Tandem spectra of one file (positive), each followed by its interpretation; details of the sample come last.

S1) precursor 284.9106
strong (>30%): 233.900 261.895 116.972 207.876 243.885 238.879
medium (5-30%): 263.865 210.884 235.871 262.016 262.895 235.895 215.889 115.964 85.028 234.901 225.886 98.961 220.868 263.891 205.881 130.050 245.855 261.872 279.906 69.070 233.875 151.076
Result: Likely inorganic or metal-containing ion. It comes off at 3.4 min.

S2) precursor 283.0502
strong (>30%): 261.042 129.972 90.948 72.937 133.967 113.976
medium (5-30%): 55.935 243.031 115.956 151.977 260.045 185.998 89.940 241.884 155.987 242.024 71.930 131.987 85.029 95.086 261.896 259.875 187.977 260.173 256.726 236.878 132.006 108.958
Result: Likely inorganic or metal-containing ion. It comes off at 3.0 min.

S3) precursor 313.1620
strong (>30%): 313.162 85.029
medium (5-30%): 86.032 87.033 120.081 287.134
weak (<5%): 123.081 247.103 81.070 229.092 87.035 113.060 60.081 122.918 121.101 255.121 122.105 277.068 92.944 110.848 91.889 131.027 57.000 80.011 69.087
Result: Low-mass fragments fit 123.081 C8H11O+, 121.101 C9H13+, 120.081 C8H10N+, 113.060 C6H9O2+, 85.029 C4H5O2+, 81.070 C6H9+. Formula: undetermined. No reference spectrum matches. It comes off at 3.3 min.

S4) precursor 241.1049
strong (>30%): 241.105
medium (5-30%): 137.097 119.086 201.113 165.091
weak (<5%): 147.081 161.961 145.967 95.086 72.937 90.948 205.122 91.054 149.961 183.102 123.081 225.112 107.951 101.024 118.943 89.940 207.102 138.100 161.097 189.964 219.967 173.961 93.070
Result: Tentatively 4-hydroxydecanedioic acid, O=C(O)CCCCCC(O)CCC(=O)O or a related isomer (C10H18O5, [M+Na]+). Likely class: Hydroxy acids and derivatives. Another ion of the same compound would help confirm this. It comes off at 2.8 min.
Peaks: 241.105 C10H18NaO5+ (precursor); 201.113 C10H17O4+ loss of HNaO; 183.102 C10H15O3+ loss of H3NaO2; 165.091 C10H13O2+ loss of H5NaO3; 147.081 C10H11O+ loss of H7NaO4; 137.097 C9H13O+; 123.081 C8H11O+; 119.086 C9H11+; 101.024 C4H5O3+; 95.086 C7H11+; 93.070 C7H9+; 91.054 C7H7+

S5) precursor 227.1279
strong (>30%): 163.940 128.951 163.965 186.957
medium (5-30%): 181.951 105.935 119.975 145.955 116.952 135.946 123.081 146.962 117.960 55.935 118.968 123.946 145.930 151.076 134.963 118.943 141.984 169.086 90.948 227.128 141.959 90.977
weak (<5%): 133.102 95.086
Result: The ion is C12H19O4+. This scan alone may not settle the call. Some main peaks are unassigned, so the spectrum may be mixed. It comes off at 3.2 min.

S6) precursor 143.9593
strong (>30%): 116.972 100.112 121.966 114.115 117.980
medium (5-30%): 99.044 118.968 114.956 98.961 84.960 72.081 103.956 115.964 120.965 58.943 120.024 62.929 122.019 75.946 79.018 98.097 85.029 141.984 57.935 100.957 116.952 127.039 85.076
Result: Mass differences fit CO to 115.964. Formula: undetermined. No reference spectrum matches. It comes off at 3.5 min.

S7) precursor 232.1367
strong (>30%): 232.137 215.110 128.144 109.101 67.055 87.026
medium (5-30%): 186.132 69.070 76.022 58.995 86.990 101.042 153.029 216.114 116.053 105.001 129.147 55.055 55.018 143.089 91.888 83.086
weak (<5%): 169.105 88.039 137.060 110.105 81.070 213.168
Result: Tentatively 2-heptyl-1,3-thiazolidine-4-carboxylic acid, CCCCCCCC1NC(C(=O)O)CS1 (C11H21NO2S, [M+H]+). Likely class: Carboxylic acids and derivatives. It comes off at 3.5 min.
Ranked candidates for C11H21NO2S [M+H]+: 2-heptyl-1,3-thiazolidine-4-carboxylic acid, CCCCCCCC1NC(C(=O)O)CS1, p=70%; 2-heptan-3-yl-1,3-thiazolidine-4-carboxylic acid, CCCCC(CC)C1NC(C(=O)O)CS1, p=3%; other, p=27%
Peaks: 232.137 C11H22NO2S+ (precursor); 215.110 C11H19O2S+ loss of NH3; 186.132 C10H20NS+ loss of CH2O2; 169.105 C10H17S+ loss of CH5NO2; 143.089 C8H15S+ loss of C3H7NO2; 128.144 C8H18N+; 116.053 C5H10NS+; 109.101 C8H13+; 105.001 C3H5O2S+; 101.042 C5H9S+; 88.039 C3H6NO2+; 87.026 C4H7S+; 86.990 C3H3OS+; 83.086 C6H11+; 81.070 C6H9+; 76.022 C2H6NS+; 69.070 C5H9+; 67.055 C5H7+; 58.995 C2H3S+; 55.055 C4H7+; 55.018 C3H3O+

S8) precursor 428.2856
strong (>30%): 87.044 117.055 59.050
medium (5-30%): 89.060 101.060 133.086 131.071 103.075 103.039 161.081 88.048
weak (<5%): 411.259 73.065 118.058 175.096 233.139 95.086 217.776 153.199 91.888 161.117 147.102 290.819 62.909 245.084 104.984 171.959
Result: Ion C19H42NO9+, likely [M+NH4]+ of C19H38O9; structure open. Likely class: Carboxylic acids and derivatives. This scan alone may not settle the call. It comes off at 3.3 min.
Ranked candidates: COCCOCCOCCOCCOCCOCCOCC(=O)OC(C)(C)C as [M+NH4]+, p=27%; COCCOCCOCCOCCOCCOCCOCCOCCOCCN as [M+H]+, p=3%; CCCCOCCOCCOCCOCCOCCOCCOCC(=O)OC as [M+NH4]+, p=3%; other, p=67%
Peaks: 411.259 C19H39O9+ loss of NH3; 233.139 C11H21O5+; 175.096 C8H15O4+; 161.081 C7H13O4+; 133.086 C6H13O3+; 131.071 C6H11O3+; 117.055 C5H9O3+; 103.075 C5H11O2+; 103.039 C4H7O3+; 101.060 C5H9O2+; 95.086 C7H11+; 89.060 C4H9O2+; 87.044 C4H7O2+; 73.065 C4H9O+; 59.050 C3H7O+

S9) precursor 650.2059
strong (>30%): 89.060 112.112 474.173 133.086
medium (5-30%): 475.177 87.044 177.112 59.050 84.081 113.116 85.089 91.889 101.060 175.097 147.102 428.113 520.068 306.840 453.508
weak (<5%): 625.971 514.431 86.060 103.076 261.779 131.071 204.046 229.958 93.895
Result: Tentatively O=C(c1ccc(OCCN2CCCCC2)cc1)c1c(-c2ccc(O)cc2)sc2cc(OC3OC(C(=O)O)C(O)C(O)C3O)ccc12 or a related isomer (C34H35NO10S, [M+H]+). Likely class: Organooxygen compounds. It comes off at 3.1 min.
Ranked candidates for C34H35NO10S [M+H]+: O=C(c1ccc(OCCN2CCCCC2)cc1)c1c(-c2ccc(O)cc2)sc2cc(OC3OC(C(=O)O)C(O)C(O)C3O)ccc12, p=37%; O=C(c1ccc(OCCN2CCCCC2)cc1)c1c(-c2ccc(OC3OC(C(=O)O)C(O)C(O)C3O)cc2)sc2cc(O)ccc12, p=13%; other, p=50%
Peaks: 474.173 C28H28NO4S+; 428.113 C25H18NO6+; 175.097 C8H15O4+; 147.102 C7H15O3+; 131.071 C6H11O3+; 112.112 C7H14N+; 103.076 C5H11O2+; 101.060 C5H9O2+; 87.044 C4H7O2+; 86.060 C4H8NO+; 84.081 C5H10N+; 59.050 C3H7O+

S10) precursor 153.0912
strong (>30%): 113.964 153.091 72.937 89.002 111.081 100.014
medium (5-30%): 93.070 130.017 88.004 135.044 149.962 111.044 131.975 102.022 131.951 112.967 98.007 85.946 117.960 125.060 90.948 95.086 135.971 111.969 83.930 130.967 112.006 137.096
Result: Best ion formula, uncertain: C9H13O2+. Some main peaks are unassigned, so the spectrum may be mixed. It comes off at 2.7 min.

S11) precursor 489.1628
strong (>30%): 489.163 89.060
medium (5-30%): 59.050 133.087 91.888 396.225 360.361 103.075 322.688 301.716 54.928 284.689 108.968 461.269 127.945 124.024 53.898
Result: Low-mass fragments fit 133.087 C6H13O3+, 103.075 C5H11O2+, 89.060 C4H9O2+, 59.050 C3H7O+. Formula: undetermined. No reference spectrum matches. It comes off at 3.2 min.

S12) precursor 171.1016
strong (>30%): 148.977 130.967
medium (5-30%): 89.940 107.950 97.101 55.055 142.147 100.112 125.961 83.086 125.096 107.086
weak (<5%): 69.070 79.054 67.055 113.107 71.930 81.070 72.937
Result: Ion C9H15O3+, likely [M+H]+ of C9H14O3; structure open. Some main peaks are unassigned, so the spectrum may be mixed. It comes off at 3.3 min.

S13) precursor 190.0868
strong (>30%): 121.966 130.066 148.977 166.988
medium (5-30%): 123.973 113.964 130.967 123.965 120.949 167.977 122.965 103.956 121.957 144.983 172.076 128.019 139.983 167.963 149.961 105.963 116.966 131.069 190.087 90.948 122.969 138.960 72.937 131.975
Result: The ion is C11H12NO2+. This scan alone may not settle the call. Some main peaks are unassigned, so the spectrum may be mixed. It comes off at 3.5 min.

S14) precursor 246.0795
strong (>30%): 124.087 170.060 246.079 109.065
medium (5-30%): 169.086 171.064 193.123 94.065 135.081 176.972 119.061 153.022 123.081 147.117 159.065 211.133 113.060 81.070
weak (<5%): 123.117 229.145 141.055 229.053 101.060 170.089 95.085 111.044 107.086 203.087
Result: Low-mass fragments fit 169.086 C9H13O3+, 159.065 C7H11O4+, 135.081 C9H11O+, 123.081 C8H11O+, 119.061 C7H7N2+, 113.060 C6H9O2+, 109.065 C7H9O+, 94.065 C6H8N+, 81.070 C6H9+. Formula: undetermined. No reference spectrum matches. It comes off at 3.0 min.

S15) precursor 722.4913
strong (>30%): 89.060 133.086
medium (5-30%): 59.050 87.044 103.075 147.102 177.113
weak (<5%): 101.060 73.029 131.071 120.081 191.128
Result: Low-mass fragments fit 147.102 C7H15O3+, 133.086 C6H13O3+, 103.075 C5H11O2+, 89.060 C4H9O2+, 87.044 C4H7O2+, 59.050 C3H7O+. Formula: undetermined. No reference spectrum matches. It comes off at 3.5 min.

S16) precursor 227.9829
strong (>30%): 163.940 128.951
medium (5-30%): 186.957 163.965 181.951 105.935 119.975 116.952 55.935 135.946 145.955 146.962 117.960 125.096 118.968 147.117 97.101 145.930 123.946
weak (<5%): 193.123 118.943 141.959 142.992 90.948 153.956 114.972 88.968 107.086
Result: Likely iron adduct ion: FeC6H8N2O4+. It comes off at 3.5 min.

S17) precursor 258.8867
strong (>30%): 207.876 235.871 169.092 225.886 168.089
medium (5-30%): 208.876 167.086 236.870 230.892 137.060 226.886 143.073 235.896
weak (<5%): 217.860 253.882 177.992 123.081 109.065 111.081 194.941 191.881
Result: Likely iron adduct ion: Fe2C4H5NO5+. It comes off at 3.4 min.

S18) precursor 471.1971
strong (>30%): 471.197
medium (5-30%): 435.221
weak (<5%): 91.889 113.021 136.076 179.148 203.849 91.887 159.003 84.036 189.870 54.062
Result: Mass differences fit HCl to 435.221. Low-mass fragments fit 136.076 C8H10NO+. Formula: undetermined. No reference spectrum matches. It comes off at 2.7 min.

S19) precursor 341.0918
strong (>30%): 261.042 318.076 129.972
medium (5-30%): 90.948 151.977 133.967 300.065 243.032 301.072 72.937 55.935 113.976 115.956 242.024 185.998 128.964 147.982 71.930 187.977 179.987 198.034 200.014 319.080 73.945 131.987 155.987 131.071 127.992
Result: Likely iron adduct ion: FeC14H23NO5+. It comes off at 3.3 min.

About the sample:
Organism or sample type: Homo sapiens
MS platform: Q Exactive
Study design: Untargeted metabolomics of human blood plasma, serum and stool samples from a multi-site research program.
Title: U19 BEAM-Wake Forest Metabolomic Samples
Tags: Serum, Plasma, Fecal
Repository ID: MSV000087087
